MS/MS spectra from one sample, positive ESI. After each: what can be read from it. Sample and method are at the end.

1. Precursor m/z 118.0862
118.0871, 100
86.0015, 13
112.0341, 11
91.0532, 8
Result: Ion formula probably C5H12NO2+. Retention time: 82 s.

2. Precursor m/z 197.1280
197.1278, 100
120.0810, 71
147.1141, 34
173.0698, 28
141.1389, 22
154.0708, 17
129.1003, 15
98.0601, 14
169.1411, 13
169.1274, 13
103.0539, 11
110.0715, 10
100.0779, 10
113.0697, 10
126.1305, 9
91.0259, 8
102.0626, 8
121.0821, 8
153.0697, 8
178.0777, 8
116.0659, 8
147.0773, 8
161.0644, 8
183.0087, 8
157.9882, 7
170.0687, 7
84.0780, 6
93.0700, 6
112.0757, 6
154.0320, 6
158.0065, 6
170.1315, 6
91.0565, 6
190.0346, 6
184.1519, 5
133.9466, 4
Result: Composition C10H17N2O2+; not identified further. A better scan would help confirm this. Retention time: 43 s.
Peak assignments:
- 197.1278: precursor
- 147.1141: C6H15N2O2+ (loss of C4H2)
- 141.1389: C8H17N2+ (loss of C2O2)
- 129.1003: C6H13N2O+ (loss of C4H4O)
- 120.0810: C8H10N+ (loss of C2H7NO2)
- 113.0697: C5H9N2O+ (loss of C5H8O)
- 112.0757: C6H10NO+ (loss of C4H7NO)
- 103.0539: C8H7+ (loss of C2H10N2O2)
- 98.0601: C5H8NO+ (loss of C5H9NO)
- 93.0700: C7H9+ (loss of C3H8N2O2)

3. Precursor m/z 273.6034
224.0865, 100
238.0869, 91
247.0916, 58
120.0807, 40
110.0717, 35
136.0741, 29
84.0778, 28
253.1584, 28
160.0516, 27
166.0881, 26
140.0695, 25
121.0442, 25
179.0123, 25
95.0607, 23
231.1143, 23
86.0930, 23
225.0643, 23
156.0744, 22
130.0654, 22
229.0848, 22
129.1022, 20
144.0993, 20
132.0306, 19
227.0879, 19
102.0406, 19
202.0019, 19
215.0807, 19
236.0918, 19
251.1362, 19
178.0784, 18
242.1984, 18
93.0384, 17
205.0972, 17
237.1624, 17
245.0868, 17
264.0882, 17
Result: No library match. No formula scored well. Retention time: 128 s.

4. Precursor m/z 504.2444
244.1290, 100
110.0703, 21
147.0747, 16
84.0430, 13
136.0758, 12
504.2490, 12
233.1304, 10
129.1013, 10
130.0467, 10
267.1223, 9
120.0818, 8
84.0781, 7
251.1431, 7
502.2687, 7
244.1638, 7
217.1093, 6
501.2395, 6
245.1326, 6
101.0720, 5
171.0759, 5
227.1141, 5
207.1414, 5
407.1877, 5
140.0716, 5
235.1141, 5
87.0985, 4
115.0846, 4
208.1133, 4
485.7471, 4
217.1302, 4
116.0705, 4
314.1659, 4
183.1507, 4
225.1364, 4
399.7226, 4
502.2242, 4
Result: Ion C24H34N5O7+, likely [M+H]+ of C24H33N5O7; structure open. Class: Polypeptides. A better scan would help confirm this. Retention time: 140 s.
Peak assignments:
- 504.2490: precursor
- 407.1877: C19H27N4O6+ (loss of C5H7NO)
- 251.1431: C18H19O+
- 244.1638: C11H22N3O3+
- 244.1290: C10H18N3O4+
- 233.1304: C18H17+
- 217.1302: C8H17N4O3+
- 208.1133: C15H14N+
- 183.1507: C10H19N2O+
- 171.0759: C7H11N2O3+
- 140.0716: C7H10NO2+
- 136.0758: C8H10NO+
- 129.1013: C6H13N2O+
- 120.0818: C8H10N+
- 116.0705: C5H10NO2+
- 110.0703: C5H8N3+
- 101.0720: C4H9N2O+
Chance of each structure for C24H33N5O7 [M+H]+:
- 19% NC(=O)CCC(NC(=O)C1CCCN1C(=O)C(Cc1ccc(O)cc1)NC(=O)C1CCCN1)C(=O)O (in silico)
- 81% something else

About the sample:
Organism or sample type: Escherichia coli
Acquired on: maXis 4G
Study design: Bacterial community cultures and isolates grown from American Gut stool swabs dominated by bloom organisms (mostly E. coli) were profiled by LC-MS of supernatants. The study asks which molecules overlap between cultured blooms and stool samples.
Extract: solid-phase extraction, methanol eluate
Medium: tryptic soy broth
Material: culture supernatant
Title: AMG Bloom Attack
Repository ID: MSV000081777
